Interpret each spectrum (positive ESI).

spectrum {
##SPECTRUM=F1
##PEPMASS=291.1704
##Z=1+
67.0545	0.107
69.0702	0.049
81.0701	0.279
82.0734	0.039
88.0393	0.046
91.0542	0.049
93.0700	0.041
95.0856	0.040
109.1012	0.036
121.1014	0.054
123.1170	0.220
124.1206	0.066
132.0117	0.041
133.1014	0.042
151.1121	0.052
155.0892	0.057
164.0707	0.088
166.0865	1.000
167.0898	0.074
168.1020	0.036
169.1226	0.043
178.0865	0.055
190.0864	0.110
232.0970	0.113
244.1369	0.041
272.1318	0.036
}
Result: Mass differences fit C3H9N to 232.0970. Peaks explained: 166.0865 C9H12NO2+, 123.1170 C9H15+, 81.0701 C6H9+. Likely formula C16H22N2O3 ([M+H]+, ion C16H23N2O3+). Confidence 0.80. Eluted at 3.4 min.

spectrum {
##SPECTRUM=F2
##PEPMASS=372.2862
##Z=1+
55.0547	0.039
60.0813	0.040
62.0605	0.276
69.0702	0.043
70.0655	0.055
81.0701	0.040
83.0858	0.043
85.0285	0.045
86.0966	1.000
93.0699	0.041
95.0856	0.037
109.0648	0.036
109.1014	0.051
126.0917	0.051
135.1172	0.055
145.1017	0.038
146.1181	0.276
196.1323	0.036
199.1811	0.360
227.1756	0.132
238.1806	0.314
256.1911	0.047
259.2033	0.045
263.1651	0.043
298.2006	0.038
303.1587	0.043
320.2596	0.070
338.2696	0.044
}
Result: Fragments: 238.1806 C14H24NO2+, 199.1811 C11H23N2O+, 86.0966 C5H12N+. Likely formula C19H37N3O4 ([M+H]+, ion C19H38N3O4+). Confidence 0.72. Eluted at 3.4 min.

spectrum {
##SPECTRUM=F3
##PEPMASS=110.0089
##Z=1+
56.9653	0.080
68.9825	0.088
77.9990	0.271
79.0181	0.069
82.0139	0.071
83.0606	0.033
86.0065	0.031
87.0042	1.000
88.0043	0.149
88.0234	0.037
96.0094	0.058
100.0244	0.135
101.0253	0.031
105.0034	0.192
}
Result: Reads as magnesium adduct ion (MgC3H4NO2+). Confidence 0.94. Eluted at 3.6 min.

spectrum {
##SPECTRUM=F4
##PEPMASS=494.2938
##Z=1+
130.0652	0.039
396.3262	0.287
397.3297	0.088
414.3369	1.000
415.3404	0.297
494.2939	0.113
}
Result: Mass differences fit SO3 to 414.3369. Peaks explained: 414.3369 C27H44NO2+, 396.3262 C27H42NO+. Likely formula C27H43NO5S ([M+H]+, ion C27H44NO5S+). Confidence 0.81. Eluted at 3.5 min.

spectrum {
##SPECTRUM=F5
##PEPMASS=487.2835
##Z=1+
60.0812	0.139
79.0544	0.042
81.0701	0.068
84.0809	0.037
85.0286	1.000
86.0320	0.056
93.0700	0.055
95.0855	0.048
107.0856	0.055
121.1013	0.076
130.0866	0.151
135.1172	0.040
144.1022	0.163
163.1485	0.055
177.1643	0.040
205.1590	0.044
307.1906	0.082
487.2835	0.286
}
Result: Tentative formulas, best first: C24H43N2O6S+ (96% of fragment height). Assuming C24H43N2O6S+: assigned ions: 307.1906 C18H27O4+, 144.1022 C7H14NO2+, 130.0866 C6H12NO2+, 121.1013 C9H13+, 85.0286 C4H5O2+, 60.0812 C3H10N+. Eluted at 3.6 min.

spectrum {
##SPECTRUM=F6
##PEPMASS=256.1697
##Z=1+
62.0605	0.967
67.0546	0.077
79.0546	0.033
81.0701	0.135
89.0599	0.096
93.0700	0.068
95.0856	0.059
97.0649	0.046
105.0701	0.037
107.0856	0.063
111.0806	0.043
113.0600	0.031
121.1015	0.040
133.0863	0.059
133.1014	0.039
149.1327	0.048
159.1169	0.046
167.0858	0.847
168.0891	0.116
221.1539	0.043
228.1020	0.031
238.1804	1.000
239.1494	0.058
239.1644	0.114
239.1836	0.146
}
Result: Main product ions: 167.0858 C13H11+, 62.0605 C2H8NO+. Tentative composition C17H22NO+. Likely class: Benzene and substituted derivatives. Confidence 0.70. Eluted at 3.4 min.

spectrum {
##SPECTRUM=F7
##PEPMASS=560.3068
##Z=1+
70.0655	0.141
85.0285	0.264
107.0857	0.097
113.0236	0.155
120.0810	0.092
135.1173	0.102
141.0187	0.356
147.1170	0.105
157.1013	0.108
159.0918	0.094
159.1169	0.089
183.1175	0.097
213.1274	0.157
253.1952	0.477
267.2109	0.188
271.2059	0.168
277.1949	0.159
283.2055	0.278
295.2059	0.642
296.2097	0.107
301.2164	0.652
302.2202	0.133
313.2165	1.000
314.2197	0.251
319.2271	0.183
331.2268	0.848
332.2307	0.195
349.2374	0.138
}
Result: Peaks explained: 331.2268 C21H31O3+, 301.2164 C20H29O2+. Likely formula C27H42O11 ([M+NH4]+, ion C27H46NO11+). Likely class: Steroids and steroid derivatives. Confidence 0.89. Eluted at 3.4 min.
Ranked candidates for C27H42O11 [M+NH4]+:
- CC12CCC(OC3OC(C(=O)O)C(O)C(O)C3O)CC1CCC1C2C(O)CC2(C)C1CCC2(O)C(=O)CO: 0.12
- Cortolone-3-glucuronide, CC12CC(OC3OC(C(=O)O)C(O)C(O)C3O)CCC1CCC1C2C(=O)CC2(C)C1CCC2(O)C(O)CO: 0.09
- something else: 0.79

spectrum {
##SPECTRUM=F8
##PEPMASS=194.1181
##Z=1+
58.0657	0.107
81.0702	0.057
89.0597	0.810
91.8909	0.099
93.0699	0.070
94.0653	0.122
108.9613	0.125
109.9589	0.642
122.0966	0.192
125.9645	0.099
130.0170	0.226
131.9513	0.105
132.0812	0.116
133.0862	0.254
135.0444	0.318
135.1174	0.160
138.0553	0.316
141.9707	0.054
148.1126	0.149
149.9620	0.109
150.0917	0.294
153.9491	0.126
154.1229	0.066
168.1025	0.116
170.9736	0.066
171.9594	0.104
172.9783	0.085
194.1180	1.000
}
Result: Mass differences fit CH2O2 to 148.1126, C4H8 to 138.0553, C3H9N to 135.0444. Peaks explained: 150.0917 C9H12NO+, 148.1126 C10H14N+, 138.0553 C7H8NO2+, 135.1174 C10H15+, 135.0444 C8H7O2+, 122.0966 C8H12N+. Tentative composition C11H16NO2+. Confidence 0.52. Eluted at 3.5 min.
Ranked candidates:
- (4-carboxyphenyl)methyl-trimethylazanium, C[N+](C)(C)Cc1ccc(C(=O)O)cc1 as [M]+: 0.29
- 1,3-Benzodioxolylbutanamine, CCC(N)Cc1ccc2c(c1)OCO2 as [M+H]+: 0.08
- something else: 0.63

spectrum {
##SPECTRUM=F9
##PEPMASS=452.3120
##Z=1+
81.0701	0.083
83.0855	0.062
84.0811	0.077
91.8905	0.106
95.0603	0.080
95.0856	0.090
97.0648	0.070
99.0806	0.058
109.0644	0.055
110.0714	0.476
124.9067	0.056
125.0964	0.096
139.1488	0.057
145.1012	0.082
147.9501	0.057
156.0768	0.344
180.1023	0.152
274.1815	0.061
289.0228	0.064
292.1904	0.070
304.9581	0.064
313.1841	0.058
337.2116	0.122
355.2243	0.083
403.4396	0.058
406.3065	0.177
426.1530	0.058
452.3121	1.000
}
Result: Mass differences fit CH2O2 to 406.3065. Fragments: 406.3065 C23H40N3O3+, 156.0768 C6H10N3O2+, 110.0714 C5H8N3+. Likely formula C24H41N3O5 ([M+H]+, ion C24H42N3O5+). Confidence 0.83. Eluted at 3.6 min.
Ranked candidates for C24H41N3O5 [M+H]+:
- O=C(O)CCCCCCCCCCCCCCCCC(=O)NC(Cc1cnc[nH]1)C(=O)O (in silico): 0.14
- O=C(CCCCCCCC1OC1CCCCCCCCO)NC(Cc1cnc[nH]1)C(=O)O (in silico): 0.06
- something else: 0.80

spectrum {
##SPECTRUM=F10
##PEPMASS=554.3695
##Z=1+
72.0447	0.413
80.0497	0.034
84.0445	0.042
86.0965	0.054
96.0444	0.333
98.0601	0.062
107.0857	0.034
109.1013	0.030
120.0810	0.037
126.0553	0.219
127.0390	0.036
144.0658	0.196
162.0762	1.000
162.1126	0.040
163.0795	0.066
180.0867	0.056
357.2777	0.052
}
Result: Fragment formulas: 162.0762 C6H12NO4+, 96.0444 C5H6NO+, 72.0447 C3H6NO+. Likely formula C30H51NO8 ([M+H]+, ion C30H52NO8+). Likely class: Steroids and steroid derivatives. Confidence 0.88. Eluted at 3.5 min.

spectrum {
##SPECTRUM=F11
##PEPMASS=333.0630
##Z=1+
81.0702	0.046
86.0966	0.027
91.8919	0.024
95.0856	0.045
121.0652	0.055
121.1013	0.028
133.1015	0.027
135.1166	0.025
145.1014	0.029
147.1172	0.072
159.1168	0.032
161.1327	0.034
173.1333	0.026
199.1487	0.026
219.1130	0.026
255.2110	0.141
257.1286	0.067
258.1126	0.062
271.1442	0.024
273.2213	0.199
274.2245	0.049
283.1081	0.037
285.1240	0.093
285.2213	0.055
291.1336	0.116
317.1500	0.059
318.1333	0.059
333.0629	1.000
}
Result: Composition C12H14N4NaO4S+; not identified further. This ion alone may not settle the call. Eluted at 3.4 min.

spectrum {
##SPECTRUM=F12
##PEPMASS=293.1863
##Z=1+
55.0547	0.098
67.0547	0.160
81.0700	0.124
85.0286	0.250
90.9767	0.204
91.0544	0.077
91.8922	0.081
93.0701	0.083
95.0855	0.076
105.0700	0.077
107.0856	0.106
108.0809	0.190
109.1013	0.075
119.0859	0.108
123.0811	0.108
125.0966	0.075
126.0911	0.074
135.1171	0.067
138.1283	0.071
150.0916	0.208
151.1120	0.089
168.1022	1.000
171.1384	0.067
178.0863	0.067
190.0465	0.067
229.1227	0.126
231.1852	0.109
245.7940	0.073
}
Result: Composition C16H25N2O3+; not identified further. This scan alone may not settle the call. Confidence 0.96. Eluted at 3.6 min.

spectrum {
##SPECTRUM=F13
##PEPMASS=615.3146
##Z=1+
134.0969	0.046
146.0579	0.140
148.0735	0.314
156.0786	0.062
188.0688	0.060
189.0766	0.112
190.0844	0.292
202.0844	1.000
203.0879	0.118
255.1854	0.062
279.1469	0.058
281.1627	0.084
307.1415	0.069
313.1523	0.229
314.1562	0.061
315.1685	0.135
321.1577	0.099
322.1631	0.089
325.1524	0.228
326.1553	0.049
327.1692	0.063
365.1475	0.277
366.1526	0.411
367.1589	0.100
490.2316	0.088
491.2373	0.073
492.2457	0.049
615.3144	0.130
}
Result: Tentatively Urobilinogen, CCC1=C(C)C(Cc2[nH]c(Cc3[nH]c(CC4NC(=O)C(C)=C4CC)c(C)c3CCC(=O)O)c(CCC(=O)O)c2C)NC1=O (C33H44N4O6, [M+Na]+). Likely class: Tetrapyrroles and derivatives. Confidence 0.64. Eluted at 3.4 min.
Ranked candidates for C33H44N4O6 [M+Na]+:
- Urobilinogen, CCC1=C(C)C(Cc2[nH]c(Cc3[nH]c(CC4NC(=O)C(C)=C4CC)c(C)c3CCC(=O)O)c(CCC(=O)O)c2C)NC1=O: 0.64
- CCC1=C(C)C(Cc2[nH]c(Cc3[nH]c(CC4NC(=O)C(CC)=C4C)c(C)c3CCC(=O)O)c(CCC(=O)O)c2C)NC1=O: 0.04
- something else: 0.32

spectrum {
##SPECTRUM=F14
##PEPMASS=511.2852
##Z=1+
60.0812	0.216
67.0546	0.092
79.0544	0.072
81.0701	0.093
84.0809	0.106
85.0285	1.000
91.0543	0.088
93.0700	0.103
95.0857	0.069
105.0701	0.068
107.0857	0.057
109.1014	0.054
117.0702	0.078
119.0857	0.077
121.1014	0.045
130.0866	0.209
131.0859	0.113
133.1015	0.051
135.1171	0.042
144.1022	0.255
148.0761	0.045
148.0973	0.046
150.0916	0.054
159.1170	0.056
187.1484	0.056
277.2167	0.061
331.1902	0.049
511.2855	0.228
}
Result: By mass alone: 144.1022 C7H14NO2+, 131.0859 C10H11+, 130.0866 C6H12NO2+, 85.0285 C4H5O2+, 60.0812 C3H10N+. Commonly read as 85.0285 (the acylcarnitine marker), though other structures fit. Tentative formulas, best first: C22H43N2O11+ (100% of fragment height). Eluted at 3.6 min.

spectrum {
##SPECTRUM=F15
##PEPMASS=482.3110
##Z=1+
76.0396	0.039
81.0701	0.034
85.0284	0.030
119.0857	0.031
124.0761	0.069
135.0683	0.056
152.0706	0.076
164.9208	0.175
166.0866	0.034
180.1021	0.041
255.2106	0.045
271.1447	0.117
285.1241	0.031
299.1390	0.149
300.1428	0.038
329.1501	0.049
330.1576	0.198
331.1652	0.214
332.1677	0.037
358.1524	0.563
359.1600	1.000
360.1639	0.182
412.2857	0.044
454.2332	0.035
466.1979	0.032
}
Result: Composition C26H44NO7+; not identified further. This scan alone may not settle the call. Some main peaks are unassigned, so the spectrum may be mixed. Eluted at 3.6 min.

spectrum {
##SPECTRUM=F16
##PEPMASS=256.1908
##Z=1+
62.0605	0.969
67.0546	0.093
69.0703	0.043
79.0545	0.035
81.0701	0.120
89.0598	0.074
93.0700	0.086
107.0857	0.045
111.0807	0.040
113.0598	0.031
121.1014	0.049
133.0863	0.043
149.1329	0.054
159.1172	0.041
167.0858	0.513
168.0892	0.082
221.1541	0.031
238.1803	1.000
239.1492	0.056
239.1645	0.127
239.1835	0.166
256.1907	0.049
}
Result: Mass differences fit NH3 to 239.1645, H2O to 238.1803. Tentatively the lipid NAE 12:2;O (C14H25NO3, [M+H]+). Confidence 0.54. Eluted at 3.4 min.

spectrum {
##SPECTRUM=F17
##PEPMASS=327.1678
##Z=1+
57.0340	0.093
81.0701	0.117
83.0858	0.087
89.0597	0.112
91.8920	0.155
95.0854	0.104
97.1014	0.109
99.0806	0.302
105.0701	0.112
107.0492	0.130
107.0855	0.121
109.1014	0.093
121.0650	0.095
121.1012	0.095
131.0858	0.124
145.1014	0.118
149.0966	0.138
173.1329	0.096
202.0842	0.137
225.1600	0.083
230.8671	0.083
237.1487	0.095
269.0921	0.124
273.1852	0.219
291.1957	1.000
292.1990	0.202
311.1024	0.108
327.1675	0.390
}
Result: By mass alone: 149.0966 C10H13O+, 131.0858 C10H11+, 107.0855 C8H11+, 107.0492 C7H7O+, 99.0806 C6H11O+. Eluted at 3.6 min.

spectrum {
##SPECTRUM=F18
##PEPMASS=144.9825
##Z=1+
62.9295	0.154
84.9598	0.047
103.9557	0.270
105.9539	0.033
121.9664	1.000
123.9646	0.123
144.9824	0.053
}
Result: Reads as inorganic or metal-containing ion. Confidence 0.80. Eluted at 3.5 min.

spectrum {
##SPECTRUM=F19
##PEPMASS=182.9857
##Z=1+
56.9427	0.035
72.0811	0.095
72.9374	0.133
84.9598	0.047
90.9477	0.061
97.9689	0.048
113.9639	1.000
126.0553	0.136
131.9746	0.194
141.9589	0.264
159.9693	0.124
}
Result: Reads as inorganic or metal-containing ion. Confidence 0.80. Eluted at 3.5 min.

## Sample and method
Sample origin: Homo sapiens
MS platform: Q Exactive
Study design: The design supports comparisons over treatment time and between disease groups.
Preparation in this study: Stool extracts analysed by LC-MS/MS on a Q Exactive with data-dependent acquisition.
Run details: clinical group: inflammatory bowel disease; material: feces; time: week 2
Data set: Untargeted Metabolomics Samples UCSD
